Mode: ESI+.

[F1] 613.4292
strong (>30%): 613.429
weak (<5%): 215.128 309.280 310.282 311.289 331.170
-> Ion C32H62NaO9+, likely [M+Na]+ of C32H62O9; structure open. Eluted at 7.5 min.
Candidates for C32H62O9 [M+Na]+, with the chance of each: CCCCCCCCC=CCCCCCCCC(=O)OCCOCCOCCOCCOCCOCCOCCO (in silico): 19%; not listed: 81%
Peak formulas, by exact mass: 215.128: C11H19O4+; 309.280: C20H37O2+; 613.429: precursor

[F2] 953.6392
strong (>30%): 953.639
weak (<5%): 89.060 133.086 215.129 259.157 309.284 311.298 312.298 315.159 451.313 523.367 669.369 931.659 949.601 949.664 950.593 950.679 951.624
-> By mass alone: 89.060 C4H9O2+. Often a marker: 89.060 (polyethylene glycol unit); isomers are possible. Eluted at 7.6 min.

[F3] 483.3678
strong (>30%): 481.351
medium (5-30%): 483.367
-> Tentative composition C28H51O6+. A better scan would help confirm this. Eluted at 7.6 min.
